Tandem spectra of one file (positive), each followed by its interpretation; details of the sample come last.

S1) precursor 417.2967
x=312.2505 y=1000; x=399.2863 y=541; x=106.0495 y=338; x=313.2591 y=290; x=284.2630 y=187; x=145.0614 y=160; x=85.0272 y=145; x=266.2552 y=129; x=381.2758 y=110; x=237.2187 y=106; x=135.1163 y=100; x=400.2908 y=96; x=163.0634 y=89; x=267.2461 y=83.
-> Ion C21H41N2O6+, likely [M+H]+ of C21H40N2O6; structure open. Eluted at 5.6 min.
Candidates for C21H40N2O6 [M+H]+, with the chance of each: CCCCCCCCCCCCCC(O)CC(=O)NCC(=O)NC(CO)C(=O)O (in silico) 0.20 | CC(C)CCCCCCCCCCC(O)CC(=O)NCC(=O)NC(CO)C(=O)O (in silico) 0.04 | something else 0.76
Peak formulas, by exact mass: 85.0272: C4H5O2+ | 106.0495: C3H8NO3+ | 135.1163: C10H15+ | 145.0614: C5H9N2O3+ | 381.2758: C21H37N2O4+ (loss of 2 H2O) | 399.2863: C21H39N2O5+ (loss of H2O)

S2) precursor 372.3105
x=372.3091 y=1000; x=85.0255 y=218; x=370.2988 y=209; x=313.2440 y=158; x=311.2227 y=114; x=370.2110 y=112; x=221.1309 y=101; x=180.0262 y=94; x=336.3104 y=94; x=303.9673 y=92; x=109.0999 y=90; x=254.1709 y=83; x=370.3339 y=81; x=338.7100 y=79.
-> Best ion formula, uncertain: C21H42NO4+. Eluted at 5.6 min.

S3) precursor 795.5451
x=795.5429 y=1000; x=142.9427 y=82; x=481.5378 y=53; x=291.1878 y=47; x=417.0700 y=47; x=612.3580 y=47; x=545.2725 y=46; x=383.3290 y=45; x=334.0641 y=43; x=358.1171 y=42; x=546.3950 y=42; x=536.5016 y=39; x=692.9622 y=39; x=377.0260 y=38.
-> Best ion formula, uncertain: C39H80NaO14+. Another ion of the same compound would help confirm this. Eluted at 5.7 min.

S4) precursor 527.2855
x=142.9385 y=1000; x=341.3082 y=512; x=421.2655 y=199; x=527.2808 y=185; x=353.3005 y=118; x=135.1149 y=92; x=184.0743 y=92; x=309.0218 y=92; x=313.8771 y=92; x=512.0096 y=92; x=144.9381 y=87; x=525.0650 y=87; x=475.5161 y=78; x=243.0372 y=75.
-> Best ion formula, uncertain: C27H43O10+. This spectrum alone may not be enough to confirm it. Some main peaks are unassigned, so the spectrum may be mixed. Eluted at 5.7 min.

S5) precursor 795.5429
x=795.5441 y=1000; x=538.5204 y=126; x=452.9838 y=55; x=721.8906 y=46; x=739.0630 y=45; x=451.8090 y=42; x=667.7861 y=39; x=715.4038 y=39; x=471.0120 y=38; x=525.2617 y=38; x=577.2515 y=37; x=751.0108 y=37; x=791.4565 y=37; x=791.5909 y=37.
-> Best ion formula, uncertain: C39H80NaO14+. Another ion of the same compound would help confirm this. Eluted at 5.7 min.

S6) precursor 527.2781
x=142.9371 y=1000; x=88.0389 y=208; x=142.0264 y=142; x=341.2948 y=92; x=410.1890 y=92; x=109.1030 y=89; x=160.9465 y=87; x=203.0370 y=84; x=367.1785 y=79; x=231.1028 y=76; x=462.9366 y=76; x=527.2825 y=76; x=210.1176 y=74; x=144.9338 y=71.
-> By mass alone: 88.0389 C3H6NO2+. Eluted at 5.7 min.

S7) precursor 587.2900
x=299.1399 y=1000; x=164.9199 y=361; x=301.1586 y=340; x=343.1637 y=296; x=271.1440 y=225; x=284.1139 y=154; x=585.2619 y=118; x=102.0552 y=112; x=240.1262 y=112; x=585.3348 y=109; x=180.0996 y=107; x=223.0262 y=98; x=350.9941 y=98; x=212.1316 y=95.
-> Ion C33H39N4O6+, likely [M+H]+ of C33H38N4O6; structure open. This scan alone may not settle the call. Eluted at 5.7 min.
Candidates for C33H38N4O6 [M+H]+, with the chance of each: C=CC1=C(C)C(=Cc2[nH]c(Cc3[nH]c(CC4NC(=O)C(C)=C4C=C)c(C)c3CCC(=O)O)c(CCC(=O)O)c2C)NC1=O 0.30 | something else 0.70
Peak formulas, by exact mass: 102.0552: C4H8NO2+ | 271.1440: C16H19N2O2+ | 284.1139: C13H18NO6+ | 299.1399: C17H19N2O3+ | 301.1586: C22H21O+

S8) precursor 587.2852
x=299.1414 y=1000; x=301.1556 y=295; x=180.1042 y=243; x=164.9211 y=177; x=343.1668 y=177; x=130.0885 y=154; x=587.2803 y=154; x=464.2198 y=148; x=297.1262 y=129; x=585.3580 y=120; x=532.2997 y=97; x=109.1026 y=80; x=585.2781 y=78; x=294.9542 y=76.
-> Best ion formula, uncertain: C33H39N4O6+. Eluted at 5.8 min.
Candidates for C33H38N4O6 [M+H]+, with the chance of each: CC=C1C(=Cc2[nH]c(C=c3[nH]c(=CC4=NC(=O)C(CC)=C4C)c(C)c3CCC(=O)O)c(CCC(=O)O)c2C)N=C(O)C1C 0.14 | C=Cc1c(CC2=NC(=O)C(CCC(=O)O)=C2C)[nH]c(Cc2[nH]c(CC3=NC(=O)C(CCC(=O)O)=C3C)c(C)c2CC)c1C 0.04 | CCC1=C(C)C(Cc2[nH]c(Cc3[nH]c(CC4=NC(=O)C(C)=C4CC)c(C)c3C=CC(=O)O)c(CCC(=O)O)c2C)=NC1=O 0.03 | something else 0.79
Peak formulas, by exact mass: 301.1556: C17H21N2O3+ | 587.2803: C33H39N4O6+ (precursor)

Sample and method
Organism or sample type: Homo sapiens
Acquired on: impact
Preparation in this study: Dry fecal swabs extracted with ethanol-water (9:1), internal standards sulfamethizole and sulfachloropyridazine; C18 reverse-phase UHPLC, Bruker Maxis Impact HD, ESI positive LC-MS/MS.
Run details: material: feces; extract: ethanol-water (9:1); method: C18 reverse phase, ESI positive, Maxis Impact HD; time: day 2; clinical group: healthy
Dataset: Malawi Legume Study
Accession: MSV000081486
